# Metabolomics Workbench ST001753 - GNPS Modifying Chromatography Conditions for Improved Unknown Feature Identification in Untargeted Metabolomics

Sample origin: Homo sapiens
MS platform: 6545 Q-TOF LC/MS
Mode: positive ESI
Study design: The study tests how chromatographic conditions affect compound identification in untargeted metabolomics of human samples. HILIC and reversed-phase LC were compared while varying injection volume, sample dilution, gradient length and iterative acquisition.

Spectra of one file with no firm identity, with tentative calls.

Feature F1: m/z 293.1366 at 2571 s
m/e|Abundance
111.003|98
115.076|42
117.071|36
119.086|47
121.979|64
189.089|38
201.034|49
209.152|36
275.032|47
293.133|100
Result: Low-mass fragments fit 119.086 C9H11+, 115.076 C6H11O2+.

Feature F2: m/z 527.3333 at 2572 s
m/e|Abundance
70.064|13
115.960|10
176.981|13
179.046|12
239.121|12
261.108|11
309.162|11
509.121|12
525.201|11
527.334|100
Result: Not annotated.

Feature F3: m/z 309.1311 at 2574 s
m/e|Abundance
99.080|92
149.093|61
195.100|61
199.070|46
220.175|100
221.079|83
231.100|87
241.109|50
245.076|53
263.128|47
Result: Low-mass fragments fit 99.080 C6H11O+.

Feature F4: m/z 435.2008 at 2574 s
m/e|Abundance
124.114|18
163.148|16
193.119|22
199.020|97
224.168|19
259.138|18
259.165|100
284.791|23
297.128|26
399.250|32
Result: Low-mass fragments fit 163.148 C12H19+.

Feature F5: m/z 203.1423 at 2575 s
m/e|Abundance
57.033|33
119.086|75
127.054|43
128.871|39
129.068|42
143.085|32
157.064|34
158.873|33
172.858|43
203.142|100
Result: Best ion formula, uncertain: C14H19O+. Some main peaks are unassigned, so the spectrum may be mixed.

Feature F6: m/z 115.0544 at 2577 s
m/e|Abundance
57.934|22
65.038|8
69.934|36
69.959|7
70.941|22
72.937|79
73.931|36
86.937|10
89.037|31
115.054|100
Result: Best ion formula, uncertain: C9H7+. This spectrum alone may not be enough to confirm it. Some main peaks are unassigned, so the spectrum may be mixed.

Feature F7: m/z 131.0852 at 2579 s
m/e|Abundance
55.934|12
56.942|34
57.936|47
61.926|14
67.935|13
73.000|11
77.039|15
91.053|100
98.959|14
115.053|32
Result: Best ion formula, uncertain: C10H11+. This spectrum alone may not be enough to confirm it. Some main peaks are unassigned, so the spectrum may be mixed.

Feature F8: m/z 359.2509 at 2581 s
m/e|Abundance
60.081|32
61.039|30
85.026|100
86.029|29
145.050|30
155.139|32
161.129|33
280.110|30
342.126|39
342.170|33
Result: Low-mass fragments fit 60.081 C3H10N+.

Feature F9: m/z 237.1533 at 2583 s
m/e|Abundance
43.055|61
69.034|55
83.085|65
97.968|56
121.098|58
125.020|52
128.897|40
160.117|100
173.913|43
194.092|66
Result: Low-mass fragments fit 43.055 C3H7+.

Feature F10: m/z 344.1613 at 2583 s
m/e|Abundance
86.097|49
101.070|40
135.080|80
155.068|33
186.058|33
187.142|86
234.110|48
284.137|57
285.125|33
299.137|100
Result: Low-mass fragments fit 101.070 C4H9N2O+, 86.097 C5H12N+. Commonly read as 86.097 (leucine or isoleucine immonium), though other structures fit.

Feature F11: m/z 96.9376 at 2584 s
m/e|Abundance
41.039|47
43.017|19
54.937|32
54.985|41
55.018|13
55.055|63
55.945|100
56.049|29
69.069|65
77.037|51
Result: No confident match or formula.

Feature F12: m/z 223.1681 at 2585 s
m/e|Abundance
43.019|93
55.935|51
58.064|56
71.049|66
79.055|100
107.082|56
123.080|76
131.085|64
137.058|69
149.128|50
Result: Composition C14H23O2+; not identified further.

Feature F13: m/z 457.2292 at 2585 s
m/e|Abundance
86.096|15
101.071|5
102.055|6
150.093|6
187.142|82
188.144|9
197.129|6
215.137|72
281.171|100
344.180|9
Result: Low-mass fragments fit 102.055 C4H8NO2+, 101.071 C4H9N2O+, 86.096 C5H12N+.

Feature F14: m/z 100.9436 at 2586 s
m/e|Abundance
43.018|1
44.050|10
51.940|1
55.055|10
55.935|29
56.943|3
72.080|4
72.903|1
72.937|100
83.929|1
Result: No confident match or formula.

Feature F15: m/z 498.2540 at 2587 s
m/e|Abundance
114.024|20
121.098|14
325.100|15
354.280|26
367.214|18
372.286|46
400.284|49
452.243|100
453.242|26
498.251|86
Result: No confident match or formula.

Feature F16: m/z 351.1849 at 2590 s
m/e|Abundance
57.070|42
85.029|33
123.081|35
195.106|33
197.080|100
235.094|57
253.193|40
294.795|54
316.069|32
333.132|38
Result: Low-mass fragments fit 123.081 C8H11O+, 57.070 C4H9+.

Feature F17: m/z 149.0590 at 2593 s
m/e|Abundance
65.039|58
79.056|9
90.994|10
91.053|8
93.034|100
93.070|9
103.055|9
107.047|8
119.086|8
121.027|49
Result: Best ion formula, uncertain: C9H9O2+. This spectrum alone may not be enough to confirm it.
Fragment ions: 121.027 = C7H5O2+; 93.070 = C7H9+; 93.034 = C6H5O+; 65.039 = C5H5+

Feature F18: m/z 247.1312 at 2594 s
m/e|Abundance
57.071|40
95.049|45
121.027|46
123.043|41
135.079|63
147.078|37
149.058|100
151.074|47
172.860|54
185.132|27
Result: Low-mass fragments fit 95.049 C6H7O+.

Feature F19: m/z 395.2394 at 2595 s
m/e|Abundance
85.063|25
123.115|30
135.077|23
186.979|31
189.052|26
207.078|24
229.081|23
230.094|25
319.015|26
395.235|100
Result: No annotation.

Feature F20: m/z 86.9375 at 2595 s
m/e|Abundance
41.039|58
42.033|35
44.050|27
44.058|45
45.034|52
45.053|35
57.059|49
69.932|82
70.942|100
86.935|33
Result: No confident match or formula.

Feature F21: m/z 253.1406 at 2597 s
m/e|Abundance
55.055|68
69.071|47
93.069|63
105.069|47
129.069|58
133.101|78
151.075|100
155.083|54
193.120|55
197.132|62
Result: Best ion formula, uncertain: C12H22NaO4+.
Fragment ions: 193.120 = C10H18NaO2+; 151.075 = C9H11O2+; 133.101 = C10H13+; 129.069 = C10H9+; 105.069 = C8H9+; 93.069 = C7H9+

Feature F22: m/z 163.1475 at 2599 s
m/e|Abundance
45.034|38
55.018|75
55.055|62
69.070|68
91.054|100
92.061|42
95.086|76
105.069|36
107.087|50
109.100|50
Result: Best ion formula, uncertain: C12H19+.

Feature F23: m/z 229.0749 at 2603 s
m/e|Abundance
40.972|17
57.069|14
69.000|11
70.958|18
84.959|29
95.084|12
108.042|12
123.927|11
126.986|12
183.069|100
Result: Low-mass fragments fit 57.069 C4H9+.

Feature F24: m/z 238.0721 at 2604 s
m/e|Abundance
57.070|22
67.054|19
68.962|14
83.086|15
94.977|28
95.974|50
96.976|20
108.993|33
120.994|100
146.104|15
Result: Low-mass fragments fit 83.086 C6H11+, 67.054 C5H7+, 57.070 C4H9+.

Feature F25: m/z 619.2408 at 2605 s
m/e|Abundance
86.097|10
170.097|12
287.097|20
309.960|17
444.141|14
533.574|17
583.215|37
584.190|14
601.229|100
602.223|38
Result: Low-mass fragments fit 170.097 C12H12N+.

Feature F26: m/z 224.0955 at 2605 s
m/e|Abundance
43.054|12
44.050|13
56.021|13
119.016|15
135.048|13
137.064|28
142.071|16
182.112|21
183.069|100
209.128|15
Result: Low-mass fragments fit 44.050 C2H6N+, 43.054 C3H7+.

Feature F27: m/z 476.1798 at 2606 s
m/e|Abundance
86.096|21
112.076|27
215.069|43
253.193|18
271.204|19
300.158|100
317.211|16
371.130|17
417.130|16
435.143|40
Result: Low-mass fragments fit 112.076 C6H10NO+, 86.096 C5H12N+. Commonly read as 86.096 (leucine or isoleucine immonium), though other structures fit.

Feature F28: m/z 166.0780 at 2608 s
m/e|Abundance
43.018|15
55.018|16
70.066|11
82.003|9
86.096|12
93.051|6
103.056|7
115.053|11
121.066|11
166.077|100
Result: Low-mass fragments fit 86.096 C5H12N+. Commonly read as 86.096 (leucine or isoleucine immonium), though other structures fit.

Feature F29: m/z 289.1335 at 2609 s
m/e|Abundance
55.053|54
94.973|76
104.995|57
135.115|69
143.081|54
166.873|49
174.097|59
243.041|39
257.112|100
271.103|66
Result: Low-mass fragments fit 143.081 C6H11N2O2+.

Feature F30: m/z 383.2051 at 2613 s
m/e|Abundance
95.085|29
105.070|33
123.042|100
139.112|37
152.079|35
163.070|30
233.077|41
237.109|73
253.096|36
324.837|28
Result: Low-mass fragments fit 105.070 C8H9+, 95.085 C7H11+.

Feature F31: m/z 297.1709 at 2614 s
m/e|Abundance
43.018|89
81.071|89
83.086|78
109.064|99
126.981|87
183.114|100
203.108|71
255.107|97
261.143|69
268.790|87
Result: Low-mass fragments fit 81.071 C6H9+, 43.018 C2H3O+.

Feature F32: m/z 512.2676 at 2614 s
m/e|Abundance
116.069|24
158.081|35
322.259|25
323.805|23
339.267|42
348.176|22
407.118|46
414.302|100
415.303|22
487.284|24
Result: Low-mass fragments fit 158.081 C7H12NO3+.

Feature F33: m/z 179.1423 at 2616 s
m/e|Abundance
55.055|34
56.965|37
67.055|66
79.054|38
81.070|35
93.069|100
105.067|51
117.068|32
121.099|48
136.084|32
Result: Composition C12H19O+; not identified further.

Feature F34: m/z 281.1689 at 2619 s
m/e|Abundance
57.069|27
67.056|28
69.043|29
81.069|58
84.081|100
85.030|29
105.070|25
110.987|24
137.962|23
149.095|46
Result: Low-mass fragments fit 105.070 C8H9+, 84.081 C5H10N+, 81.069 C6H9+, 57.069 C4H9+. Commonly read as 84.081 (lysine or pipecolate immonium), though other structures fit.
